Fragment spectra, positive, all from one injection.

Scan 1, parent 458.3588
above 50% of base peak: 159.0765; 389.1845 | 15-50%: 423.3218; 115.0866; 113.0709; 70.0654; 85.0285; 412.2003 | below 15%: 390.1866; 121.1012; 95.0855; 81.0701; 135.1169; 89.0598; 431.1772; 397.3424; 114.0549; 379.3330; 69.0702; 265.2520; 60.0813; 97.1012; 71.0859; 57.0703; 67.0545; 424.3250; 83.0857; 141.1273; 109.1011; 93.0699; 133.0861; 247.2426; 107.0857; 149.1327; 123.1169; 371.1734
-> C24H48N3O5+; most likely C24H47N3O5 as [M+H]+. No structure assigned. Confidence 0.74. Retention 5.7 min.
Possible structures for C24H47N3O5 [M+H]+ (probability): CCCCCCCCCCCCCCCC(O)CC(=O)NC(CCCNC(N)=O)C(=O)O (in silico) 0.14 | not listed 0.86
Peak formulas, by exact mass: 57.0703 = C4H9+ | 60.0813 = C3H10N+ | 67.0545 = C5H7+ | 69.0702 = C5H9+ | 70.0654 = C4H8N+ | 71.0859 = C5H11+ | 81.0701 = C6H9+ | 83.0857 = C6H11+ | 85.0285 = C4H5O2+ | 93.0699 = C7H9+ | 95.0855 = C7H11+ | 97.1012 = C7H13+ | 107.0857 = C8H11+ | 109.1011 = C8H13+ | 113.0709 = C5H9N2O+ | 114.0549 = C5H8NO2+ | 115.0866 = C5H11N2O+ | 121.1012 = C9H13+ | 123.1169 = C9H15+ | 135.1169 = C10H15+ | 141.1273 = C9H17O+ | 149.1327 = C11H17+ | 159.0765 = C6H11N2O3+ | 247.2426 = C18H31+ | 265.2520 = C18H33O+ | 379.3330 = C23H43N2O2+ | 397.3424 = C23H45N2O3+ | 423.3218 = C24H43N2O4+

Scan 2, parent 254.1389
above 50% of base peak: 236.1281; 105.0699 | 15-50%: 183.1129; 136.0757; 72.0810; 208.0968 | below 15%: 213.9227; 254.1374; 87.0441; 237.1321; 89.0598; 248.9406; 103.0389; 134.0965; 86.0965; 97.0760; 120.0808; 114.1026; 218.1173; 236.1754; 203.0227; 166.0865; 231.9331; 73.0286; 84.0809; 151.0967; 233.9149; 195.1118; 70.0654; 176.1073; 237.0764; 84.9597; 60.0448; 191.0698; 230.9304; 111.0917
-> Tentative composition C13H20NO4+. Confidence 0.83. Retention 1.0 min.
Peak formulas, by exact mass: 72.0810 = C4H10N+ | 86.0965 = C5H12N+ | 87.0441 = C4H7O2+ | 89.0598 = C4H9O2+ | 103.0389 = C4H7O3+ | 105.0699 = C8H9+ | 120.0808 = C8H10N+ | 134.0965 = C9H12N+ | 136.0757 = C8H10NO+ | 166.0865 = C9H12NO2+ | 208.0968 = C11H14NO3+ | 218.1173 = C13H16NO2+ | 236.1281 = C13H18NO3+ | 254.1374 = C13H20NO4+ precursor

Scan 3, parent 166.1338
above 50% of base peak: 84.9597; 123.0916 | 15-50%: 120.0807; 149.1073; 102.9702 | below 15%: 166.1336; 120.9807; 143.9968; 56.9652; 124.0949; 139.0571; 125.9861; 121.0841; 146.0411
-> Tentative composition C9H16N3+. Another ion of the same compound would help confirm this. Confidence 0.75. Retention 0.6 min.
Peak formulas, by exact mass: 120.0807 = C8H10N+ | 123.0916 = C7H11N2+ | 149.1073 = C9H13N2+ | 166.1336 = C9H16N3+ precursor

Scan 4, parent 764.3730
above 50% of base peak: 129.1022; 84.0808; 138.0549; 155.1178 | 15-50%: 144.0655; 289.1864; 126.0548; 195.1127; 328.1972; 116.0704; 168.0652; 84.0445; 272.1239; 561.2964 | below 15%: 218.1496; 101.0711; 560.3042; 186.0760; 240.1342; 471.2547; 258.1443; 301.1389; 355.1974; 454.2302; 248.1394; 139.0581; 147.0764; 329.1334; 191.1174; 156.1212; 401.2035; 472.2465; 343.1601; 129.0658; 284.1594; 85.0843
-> Neutral losses: C8H13NO5 to 561.2964. By mass alone: 155.1178 C8H15N2O+, 147.0764 C5H11N2O3+, 144.0655 C6H10NO3+, 138.0549 C7H8NO2+, 129.1022 C6H13N2O+, 116.0704 C5H10NO2+, 101.0711 C4H9N2O+, 84.0808 C5H10N+, 84.0445 C4H6NO+. No confident formula. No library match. Retention 0.5 min.

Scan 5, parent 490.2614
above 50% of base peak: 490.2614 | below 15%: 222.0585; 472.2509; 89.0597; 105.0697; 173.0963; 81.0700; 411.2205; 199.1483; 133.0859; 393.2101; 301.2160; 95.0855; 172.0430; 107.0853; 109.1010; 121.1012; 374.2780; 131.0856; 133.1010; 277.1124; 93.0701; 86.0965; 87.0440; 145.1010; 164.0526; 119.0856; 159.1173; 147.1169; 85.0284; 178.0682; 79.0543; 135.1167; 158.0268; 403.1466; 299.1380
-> Tentative composition C27H40NO5S+. Confidence 0.80. Retention 4.5 min.
Peak formulas, by exact mass: 79.0543 = C6H7+ | 81.0700 = C6H9+ | 85.0284 = C4H5O2+ | 86.0965 = C5H12N+ | 87.0440 = C4H7O2+ | 93.0701 = C7H9+ | 95.0855 = C7H11+ | 105.0697 = C8H9+ | 107.0853 = C8H11+ | 109.1010 = C8H13+ | 119.0856 = C9H11+ | 121.1012 = C9H13+ | 131.0856 = C10H11+ | 135.1167 = C10H15+ | 145.1010 = C11H13+ | 147.1169 = C11H15+ | 158.0268 = C6H8NO2S+ | 159.1173 = C12H15+ | 164.0526 = C9H10NS+ | 172.0430 = C7H10NO2S+ | 173.0963 = C12H13O+ | 178.0682 = C10H12NS+ | 199.1483 = C15H19+ | 222.0585 = C11H12NO2S+ | 277.1124 = C15H19NO2S+• | 301.2160 = C20H29O2+ | 393.2101 = C22H33O4S+ | 411.2205 = C22H35O5S+ | 472.2509 = C27H38NO4S+ | 490.2614 = C27H40NO5S+ precursor

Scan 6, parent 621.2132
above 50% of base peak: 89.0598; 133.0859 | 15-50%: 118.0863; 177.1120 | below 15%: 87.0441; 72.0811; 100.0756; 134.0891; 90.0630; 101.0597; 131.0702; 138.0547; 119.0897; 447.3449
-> Ranked ion formulas (unconfirmed): C25H37N2O16+ 0.84. If C25H37N2O16+: fragments: 177.1120 C8H17O4+, 118.0863 C5H12NO2+, 101.0597 C5H9O2+, 100.0756 C5H10NO+, 89.0598 C4H9O2+, 87.0441 C4H7O2+, 72.0811 C4H10N+. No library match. Retention 2.9 min.

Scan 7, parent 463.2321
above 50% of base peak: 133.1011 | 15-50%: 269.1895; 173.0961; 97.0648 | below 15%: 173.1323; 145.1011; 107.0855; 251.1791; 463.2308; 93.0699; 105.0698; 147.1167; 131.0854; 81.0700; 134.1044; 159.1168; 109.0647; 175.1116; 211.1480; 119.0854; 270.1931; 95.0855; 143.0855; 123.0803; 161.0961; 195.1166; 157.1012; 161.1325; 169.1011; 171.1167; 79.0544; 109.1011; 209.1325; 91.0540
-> C25H35O8+; most likely C25H34O8 as [M+H]+. No structure assigned. Confidence 0.71. Retention 4.2 min.
Possible structures for C25H34O8 [M+H]+ (probability): 6-dehydrotestosterone 17-glucosiduronic acid, CC12CCC(=O)C=C1C=CC1C2CCC2(C)C(OC3OC(C(=O)O)C(O)C(O)C3O)CCC12 0.32 | CC(=O)OC1CCC2C3CCC4=CC(=O)CCC4(C)C3C(OC(=O)CCOC(=O)O)CC12C 0.07 | CC12CCC3C(CC=C4C=C(OC5OC(C(=O)O)C(O)C(O)C5O)CCC43C)C1CCC2=O 0.04 | not listed 0.57
Peak formulas, by exact mass: 81.0700 = C6H9+ | 93.0699 = C7H9+ | 97.0648 = C6H9O+ | 105.0698 = C8H9+ | 107.0855 = C8H11+ | 131.0854 = C10H11+ | 145.1011 = C11H13+ | 147.1167 = C11H15+ | 159.1168 = C12H15+ | 173.0961 = C12H13O+ | 173.1323 = C13H17+ | 251.1791 = C19H23+ | 269.1895 = C19H25O+ | 463.2308 = C25H35O8+ precursor

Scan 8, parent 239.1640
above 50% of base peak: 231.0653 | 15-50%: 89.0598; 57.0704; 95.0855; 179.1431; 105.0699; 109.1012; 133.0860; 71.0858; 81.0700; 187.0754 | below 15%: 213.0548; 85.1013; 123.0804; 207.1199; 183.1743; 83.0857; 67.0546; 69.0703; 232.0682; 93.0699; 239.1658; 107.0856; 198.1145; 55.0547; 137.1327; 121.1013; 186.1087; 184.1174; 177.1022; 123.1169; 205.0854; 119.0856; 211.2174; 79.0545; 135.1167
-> Tentative composition C14H23O3+. Confidence 0.86. Retention 5.4 min.
Possible structures for C14H22O3 [M+H]+ (probability): geranyl acetoacetate, CC(=O)CC(=O)OCC=C(C)CCC=C(C)C 0.10 | CCC1=CC(=O)CC(CC(C)C)C1C(=O)OC 0.06 | methyl 2-methyl-4-oxo-6-pentylcyclohex-2-ene-1-carboxylate, CCCCCC1CC(=O)C=C(C)C1C(=O)OC 0.06 | not listed 0.78
Peak formulas, by exact mass: 55.0547 = C4H7+ | 57.0704 = C4H9+ | 67.0546 = C5H7+ | 69.0703 = C5H9+ | 71.0858 = C5H11+ | 81.0700 = C6H9+ | 83.0857 = C6H11+ | 85.1013 = C6H13+ | 93.0699 = C7H9+ | 95.0855 = C7H11+ | 105.0699 = C8H9+ | 107.0856 = C8H11+ | 109.1012 = C8H13+ | 121.1013 = C9H13+ | 123.0804 = C8H11O+ | 123.1169 = C9H15+ | 137.1327 = C10H17+ | 179.1431 = C12H19O+ | 183.1743 = C12H23O+ | 239.1658 = C14H23O3+ precursor

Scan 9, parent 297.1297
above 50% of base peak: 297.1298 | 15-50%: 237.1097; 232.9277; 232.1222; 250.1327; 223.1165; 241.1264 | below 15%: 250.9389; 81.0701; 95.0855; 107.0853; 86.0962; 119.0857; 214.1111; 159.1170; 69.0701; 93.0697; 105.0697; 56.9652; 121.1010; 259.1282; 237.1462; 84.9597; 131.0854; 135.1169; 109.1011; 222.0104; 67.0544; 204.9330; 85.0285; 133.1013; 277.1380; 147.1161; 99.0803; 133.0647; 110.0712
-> Neutral losses: C2H4O2 to 237.1097. By mass alone: 159.1170 C12H15+, 147.1161 C11H15+, 135.1169 C10H15+, 131.0854 C10H11+, 121.1010 C9H13+, 119.0857 C9H11+, 110.0712 C5H8N3+, 109.1011 C8H13+, 107.0853 C8H11+, 105.0697 C8H9+, 95.0855 C7H11+, 93.0697 C7H9+, 86.0962 C5H12N+, 85.0285 C4H5O2+, 81.0701 C6H9+, 69.0701 C5H9+, 67.0544 C5H7+. No confident formula. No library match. Retention 4.3 min.

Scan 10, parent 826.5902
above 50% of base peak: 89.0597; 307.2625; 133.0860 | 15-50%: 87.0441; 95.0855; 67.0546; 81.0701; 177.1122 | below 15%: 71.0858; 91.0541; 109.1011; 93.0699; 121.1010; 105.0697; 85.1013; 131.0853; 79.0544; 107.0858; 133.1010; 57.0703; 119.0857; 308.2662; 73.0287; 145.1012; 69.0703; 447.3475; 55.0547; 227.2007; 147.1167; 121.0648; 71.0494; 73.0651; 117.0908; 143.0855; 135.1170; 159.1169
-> C42H84NO14+; most likely C42H80O14 as [M+NH4]+. No structure assigned. Confidence 0.74. Retention 7.6 min.
Possible structures for C42H80O14 [M+NH4]+ (probability): CCCCCC=CCC=CCCCCCCCC(=O)OCCOCCOCCOCCOCCOCCOCCOCCOCCOCCOCCOCCO (in silico) 0.18 | not listed 0.82
Peak formulas, by exact mass: 55.0547 = C4H7+ | 57.0703 = C4H9+ | 67.0546 = C5H7+ | 69.0703 = C5H9+ | 71.0494 = C4H7O+ | 71.0858 = C5H11+ | 73.0287 = C3H5O2+ | 73.0651 = C4H9O+ | 79.0544 = C6H7+ | 81.0701 = C6H9+ | 85.1013 = C6H13+ | 87.0441 = C4H7O2+ | 89.0597 = C4H9O2+ | 91.0541 = C7H7+ | 93.0699 = C7H9+ | 95.0855 = C7H11+ | 105.0697 = C8H9+ | 107.0858 = C8H11+ | 109.1011 = C8H13+ | 117.0908 = C6H13O2+ | 119.0857 = C9H11+ | 121.0648 = C8H9O+ | 121.1010 = C9H13+ | 131.0853 = C10H11+ | 135.1170 = C10H15+ | 143.0855 = C11H11+ | 145.1012 = C11H13+ | 147.1167 = C11H15+ | 159.1169 = C12H15+ | 177.1122 = C8H17O4+ | 227.2007 = C14H27O2+ | 307.2625 = C20H35O2+ | 447.3475 = C28H47O4+

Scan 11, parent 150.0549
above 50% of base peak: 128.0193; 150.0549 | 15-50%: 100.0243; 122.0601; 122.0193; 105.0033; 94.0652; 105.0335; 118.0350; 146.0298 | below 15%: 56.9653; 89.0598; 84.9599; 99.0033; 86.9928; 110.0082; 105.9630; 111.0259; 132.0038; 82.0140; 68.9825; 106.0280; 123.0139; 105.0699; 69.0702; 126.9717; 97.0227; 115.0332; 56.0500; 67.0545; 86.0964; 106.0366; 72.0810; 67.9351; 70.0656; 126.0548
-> Tentative composition C8H8NO2+. Much of the strong signal is not assigned to this ion. Retention 1.7 min.

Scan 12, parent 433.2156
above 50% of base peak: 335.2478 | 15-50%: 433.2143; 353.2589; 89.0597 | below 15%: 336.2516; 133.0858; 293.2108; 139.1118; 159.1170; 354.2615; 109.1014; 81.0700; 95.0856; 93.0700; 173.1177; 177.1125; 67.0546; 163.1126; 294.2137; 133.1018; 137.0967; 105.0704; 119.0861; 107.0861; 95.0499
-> Neutral losses: SO3 to 353.2589. By mass alone: 139.1118 C9H15O+, 89.0597 C4H9O2+. No confident formula. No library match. Retention 4.3 min.

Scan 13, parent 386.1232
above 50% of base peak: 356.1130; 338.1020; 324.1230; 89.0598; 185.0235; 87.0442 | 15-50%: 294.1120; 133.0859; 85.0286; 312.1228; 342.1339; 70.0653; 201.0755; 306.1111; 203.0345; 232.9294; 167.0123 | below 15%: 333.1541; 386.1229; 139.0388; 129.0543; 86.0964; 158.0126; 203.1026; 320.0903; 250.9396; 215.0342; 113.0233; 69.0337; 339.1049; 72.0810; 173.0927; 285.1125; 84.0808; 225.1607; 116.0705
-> Tentative composition C20H20NO7+. Confidence 0.61. Retention 1.0 min.
Peak formulas, by exact mass: 69.0337 = C4H5O+ | 70.0653 = C4H8N+ | 72.0810 = C4H10N+ | 84.0808 = C5H10N+ | 85.0286 = C4H5O2+ | 86.0964 = C5H12N+ | 87.0442 = C4H7O2+ | 89.0598 = C4H9O2+ | 113.0233 = C5H5O3+ | 116.0705 = C5H10NO2+ | 129.0543 = C6H9O3+ | 139.0388 = C7H7O3+ | 201.0755 = C9H13O5+ | 203.0345 = C11H7O4+ | 215.0342 = C12H7O4+ | 285.1125 = C17H17O4+ | 294.1120 = C18H16NO3+ | 306.1111 = C19H16NO3+ | 312.1228 = C18H18NO4+ | 320.0903 = C19H14NO4+ | 324.1230 = C19H18NO4+ | 338.1020 = C19H16NO5+ | 342.1339 = C19H20NO5+ | 356.1130 = C19H18NO6+ | 386.1229 = C20H20NO7+ precursor

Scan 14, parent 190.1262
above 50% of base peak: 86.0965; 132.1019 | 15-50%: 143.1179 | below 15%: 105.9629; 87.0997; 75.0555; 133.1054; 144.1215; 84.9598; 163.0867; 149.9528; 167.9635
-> C8H17N2O3+; most likely C8H16N2O3 as [M+H]+. No structure assigned. Likely class: Carboxylic acids and derivatives. What was isolated is the M+1 isotope of that ion. Confidence 0.92. Retention 0.6 min.

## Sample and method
Species: Homo sapiens
MS platform: Q Exactive
Study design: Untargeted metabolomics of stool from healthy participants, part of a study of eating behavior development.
Sample metadata: material: stool; clinical group: healthy; method: C18 RP-UHPLC, Q Exactive, positive mode; extract: ethanol-water (9:1)
Title: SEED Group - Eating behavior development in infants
Tags: Metabolomics
Accession: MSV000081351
